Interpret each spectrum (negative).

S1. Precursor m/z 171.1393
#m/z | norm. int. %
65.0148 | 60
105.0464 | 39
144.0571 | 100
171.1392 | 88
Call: Ion C10H19O2-, likely [M-H]- of C10H20O2; structure open. The spectrum may be mixed. RT 19.5 min. Energy setting: 77.

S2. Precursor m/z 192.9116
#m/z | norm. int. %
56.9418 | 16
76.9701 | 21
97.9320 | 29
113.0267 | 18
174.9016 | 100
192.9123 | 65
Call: Likely inorganic or metal-containing ion. This scan alone may not settle the call. RT 19.4 min. Energy setting: 77.

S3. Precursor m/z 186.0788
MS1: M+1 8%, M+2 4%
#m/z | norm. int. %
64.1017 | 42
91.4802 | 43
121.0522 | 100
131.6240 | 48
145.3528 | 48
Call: Ion formula C9H8N5-; adduct and structure open. This scan alone may not settle the call. Much of the strong signal is not assigned to this ion. RT 19.5 min. Energy setting: 77.

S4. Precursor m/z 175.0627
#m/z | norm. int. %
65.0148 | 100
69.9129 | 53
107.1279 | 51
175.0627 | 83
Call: Ion C8H7N4O-, likely [M-H]- of C8H8N4O; structure open. RT 19.5 min. Energy setting: 77.

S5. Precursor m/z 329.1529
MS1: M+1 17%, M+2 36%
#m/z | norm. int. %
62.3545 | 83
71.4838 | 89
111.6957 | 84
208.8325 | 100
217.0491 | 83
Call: Tentative composition C17H26ClO4-. This scan alone may not settle the call. Much of the strong signal is not assigned to this ion. RT 19.6 min. Energy setting: 77.

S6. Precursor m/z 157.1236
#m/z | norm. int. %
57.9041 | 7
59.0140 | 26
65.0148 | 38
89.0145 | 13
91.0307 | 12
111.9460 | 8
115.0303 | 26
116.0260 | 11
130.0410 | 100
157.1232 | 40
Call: Ion C9H17O2-, likely [M-H]- of C9H18O2; structure open. Much of the strong signal is not assigned to this ion. The spectrum may be mixed. RT 19.5 min. Energy setting: 77.

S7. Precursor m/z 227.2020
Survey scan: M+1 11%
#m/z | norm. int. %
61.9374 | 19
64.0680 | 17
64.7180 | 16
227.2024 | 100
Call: Ion formula C14H27O2-; adduct and structure open. This scan alone may not settle the call. RT 19.5 min. Energy setting: 77.

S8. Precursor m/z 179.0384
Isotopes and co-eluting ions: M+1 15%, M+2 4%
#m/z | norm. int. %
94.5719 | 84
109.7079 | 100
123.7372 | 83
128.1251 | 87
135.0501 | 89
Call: Ion formula C6H11O4S-; adduct and structure open. This scan alone may not settle the call. Much of the strong signal is not assigned to this ion. RT 19.5 min. Energy setting: 77.

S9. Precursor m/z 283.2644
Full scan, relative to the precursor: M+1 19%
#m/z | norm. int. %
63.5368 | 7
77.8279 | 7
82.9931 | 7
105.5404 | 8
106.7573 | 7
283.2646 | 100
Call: Ion formula C18H35O2-; adduct and structure open. This scan alone may not settle the call. RT 19.6 min. Energy setting: 77.

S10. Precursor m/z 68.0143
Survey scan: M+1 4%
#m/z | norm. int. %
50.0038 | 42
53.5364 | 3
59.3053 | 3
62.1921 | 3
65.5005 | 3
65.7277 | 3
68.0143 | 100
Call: Precursor loses H2O to 50.0038. Ion C3H2NO-, likely [M-H]- of C3H3NO; structure open. This scan alone may not settle the call. RT 19.5 min. Energy setting: 77.

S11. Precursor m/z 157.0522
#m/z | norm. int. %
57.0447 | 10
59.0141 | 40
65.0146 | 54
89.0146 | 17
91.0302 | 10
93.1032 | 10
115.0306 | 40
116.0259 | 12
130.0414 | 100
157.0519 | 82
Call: Precursor loses HCN to 130.0414. Fragment formulas: 130.0414 C7H4N3-, 91.0302 C5H3N2-, 65.0146 C3HN2-. Ion C8H5N4-, likely [M-H]- of C8H6N4; structure open. The spectrum may be mixed. RT 19.6 min. Energy setting: 77.

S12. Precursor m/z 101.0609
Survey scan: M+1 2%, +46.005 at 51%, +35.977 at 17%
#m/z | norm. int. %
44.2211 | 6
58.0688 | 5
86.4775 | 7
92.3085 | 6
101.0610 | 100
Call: Ion formula C5H9O2-; adduct and structure open. This scan alone may not settle the call. RT 19.5 min. Energy setting: 77.

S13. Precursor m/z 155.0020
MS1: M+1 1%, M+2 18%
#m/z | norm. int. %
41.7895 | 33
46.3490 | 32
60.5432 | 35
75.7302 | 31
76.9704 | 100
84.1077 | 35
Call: Tentative composition C3H7O5S-. This scan alone may not settle the call. RT 19.4 min. Energy setting: 77.

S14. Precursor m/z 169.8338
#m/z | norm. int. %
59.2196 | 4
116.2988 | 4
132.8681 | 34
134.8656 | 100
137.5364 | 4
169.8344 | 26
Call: Likely inorganic or metal-containing ion. This scan alone may not settle the call. RT 19.6 min. Energy setting: 77.

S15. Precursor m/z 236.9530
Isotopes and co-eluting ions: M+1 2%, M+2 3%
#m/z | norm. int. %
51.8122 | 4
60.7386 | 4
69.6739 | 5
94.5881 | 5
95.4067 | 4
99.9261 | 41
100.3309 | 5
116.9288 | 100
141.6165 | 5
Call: Likely inorganic or metal-containing ion. This scan alone may not settle the call. RT 19.5 min. Energy setting: 77.

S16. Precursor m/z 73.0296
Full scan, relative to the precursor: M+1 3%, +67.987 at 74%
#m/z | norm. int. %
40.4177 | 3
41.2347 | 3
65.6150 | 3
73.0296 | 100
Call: Tentative composition C3H5O2-. This scan alone may not settle the call. RT 19.5 min. Energy setting: 77.

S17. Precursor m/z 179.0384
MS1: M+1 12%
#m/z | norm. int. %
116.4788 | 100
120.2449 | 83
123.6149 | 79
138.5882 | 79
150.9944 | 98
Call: Tentative composition C6H11O4S-. This scan alone may not settle the call. Much of the strong signal is not assigned to this ion. RT 19.5 min. Energy setting: 77.

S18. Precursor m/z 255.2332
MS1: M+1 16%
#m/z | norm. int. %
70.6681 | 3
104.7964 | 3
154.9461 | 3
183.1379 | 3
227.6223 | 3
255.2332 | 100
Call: Ion formula C16H31O2-; adduct and structure open. This scan alone may not settle the call. RT 19.4 min. Energy setting: 77.

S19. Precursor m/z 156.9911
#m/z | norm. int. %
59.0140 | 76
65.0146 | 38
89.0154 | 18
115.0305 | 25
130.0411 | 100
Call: Precursor loses H3PO4 to 59.0140. The spectrum may be mixed. RT 19.6 min. Energy setting: 77.

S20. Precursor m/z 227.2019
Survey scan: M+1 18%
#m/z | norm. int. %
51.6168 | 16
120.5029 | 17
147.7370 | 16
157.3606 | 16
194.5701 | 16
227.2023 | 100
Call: Ion formula C14H27O2-; adduct and structure open. This scan alone may not settle the call. RT 19.5 min. Energy setting: 77.

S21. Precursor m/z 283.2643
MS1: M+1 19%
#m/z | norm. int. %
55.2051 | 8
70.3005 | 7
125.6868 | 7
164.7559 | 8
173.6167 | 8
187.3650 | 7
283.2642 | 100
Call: Ion formula C18H35O2-; adduct and structure open. This scan alone may not settle the call. RT 19.5 min. Energy setting: 77.

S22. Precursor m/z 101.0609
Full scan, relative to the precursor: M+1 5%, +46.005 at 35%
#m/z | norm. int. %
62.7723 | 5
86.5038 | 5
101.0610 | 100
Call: Ion formula C5H9O2-; adduct and structure open. This scan alone may not settle the call. RT 19.5 min. Energy setting: 77.

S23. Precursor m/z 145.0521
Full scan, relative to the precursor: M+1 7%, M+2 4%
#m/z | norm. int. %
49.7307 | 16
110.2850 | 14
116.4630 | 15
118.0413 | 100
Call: Precursor loses HCN to 118.0413. Ion C7H5N4-, likely [M-H]- of C7H6N4; structure open. This scan alone may not settle the call. RT 19.5 min. Energy setting: 77.

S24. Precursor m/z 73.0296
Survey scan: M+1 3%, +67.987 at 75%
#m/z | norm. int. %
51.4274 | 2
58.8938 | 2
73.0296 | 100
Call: Ion formula C3H5O2-; adduct and structure open. This scan alone may not settle the call. RT 19.6 min. Energy setting: 77.

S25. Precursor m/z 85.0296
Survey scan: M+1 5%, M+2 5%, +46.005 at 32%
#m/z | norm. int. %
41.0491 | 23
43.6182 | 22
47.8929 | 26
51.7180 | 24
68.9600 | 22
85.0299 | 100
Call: Tentative composition C4H5O2-. This scan alone may not settle the call. Much of the strong signal is not assigned to this ion. RT 19.5 min. Energy setting: 77.

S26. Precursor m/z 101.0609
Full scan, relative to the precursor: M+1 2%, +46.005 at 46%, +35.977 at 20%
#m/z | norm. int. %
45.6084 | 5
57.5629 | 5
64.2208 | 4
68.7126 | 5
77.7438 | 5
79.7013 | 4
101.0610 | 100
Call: Tentative composition C5H9O2-. This scan alone may not settle the call. RT 19.6 min. Energy setting: 77.

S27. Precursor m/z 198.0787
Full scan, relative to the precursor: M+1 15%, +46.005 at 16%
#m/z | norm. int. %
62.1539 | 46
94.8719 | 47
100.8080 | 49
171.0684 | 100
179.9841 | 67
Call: Precursor loses HCN to 171.0684. Tentative composition C10H8N5-. Much of the strong signal is not assigned to this ion. RT 19.6 min. Energy setting: 77.

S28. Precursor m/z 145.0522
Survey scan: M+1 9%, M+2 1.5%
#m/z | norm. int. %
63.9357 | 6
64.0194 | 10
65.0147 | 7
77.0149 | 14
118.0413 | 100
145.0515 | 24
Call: Precursor loses HCN to 118.0413. Ion C7H5N4-, likely [M-H]- of C7H6N4; structure open. This scan alone may not settle the call. RT 19.5 min. Energy setting: 77.

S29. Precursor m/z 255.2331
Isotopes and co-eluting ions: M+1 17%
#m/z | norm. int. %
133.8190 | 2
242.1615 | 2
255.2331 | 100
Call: Ion formula C16H31O2-; adduct and structure open. This scan alone may not settle the call. RT 19.6 min. Energy setting: 77.

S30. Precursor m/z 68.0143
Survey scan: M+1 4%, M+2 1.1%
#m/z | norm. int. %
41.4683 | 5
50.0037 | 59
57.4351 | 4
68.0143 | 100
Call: Precursor loses H2O to 50.0037. Ion C3H2NO-, likely [M-H]- of C3H3NO; structure open. This scan alone may not settle the call. RT 19.6 min. Energy setting: 77.

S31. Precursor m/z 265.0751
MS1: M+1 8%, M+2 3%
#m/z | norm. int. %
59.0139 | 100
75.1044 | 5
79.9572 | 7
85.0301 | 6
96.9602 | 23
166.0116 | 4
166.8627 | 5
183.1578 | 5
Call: Ion formula C10H17O6S-; adduct and structure open. This scan alone may not settle the call. RT 19.5 min. Energy setting: 77.

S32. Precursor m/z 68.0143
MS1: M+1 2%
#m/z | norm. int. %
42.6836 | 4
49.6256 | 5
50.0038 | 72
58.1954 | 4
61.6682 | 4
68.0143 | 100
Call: Precursor loses H2O to 50.0038. Ion C3H2NO-, likely [M-H]- of C3H3NO; structure open. This scan alone may not settle the call. RT 19.5 min. Energy setting: 77.

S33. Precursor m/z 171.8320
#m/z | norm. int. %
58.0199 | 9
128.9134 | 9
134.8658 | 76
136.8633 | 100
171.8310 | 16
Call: Likely inorganic or metal-containing ion. This scan alone may not settle the call. The spectrum may be mixed. RT 19.5 min. Energy setting: 77.

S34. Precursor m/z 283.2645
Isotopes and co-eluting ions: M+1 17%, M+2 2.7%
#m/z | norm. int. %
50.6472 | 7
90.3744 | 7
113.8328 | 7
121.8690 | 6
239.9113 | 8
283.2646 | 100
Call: Ion formula C18H35O2-; adduct and structure open. This scan alone may not settle the call. RT 19.5 min. Energy setting: 77.

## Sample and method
Sample origin: Escherichia coli
Acquired on: Thermo Orbitrap Exploris 240
Preparation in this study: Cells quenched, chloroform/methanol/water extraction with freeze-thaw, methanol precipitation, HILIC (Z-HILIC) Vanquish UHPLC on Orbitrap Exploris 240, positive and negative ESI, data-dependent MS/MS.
Material: bacterial cell pellet
Time: 4 h
Dose: 4x MIC
Strain: clinical isolate
Project: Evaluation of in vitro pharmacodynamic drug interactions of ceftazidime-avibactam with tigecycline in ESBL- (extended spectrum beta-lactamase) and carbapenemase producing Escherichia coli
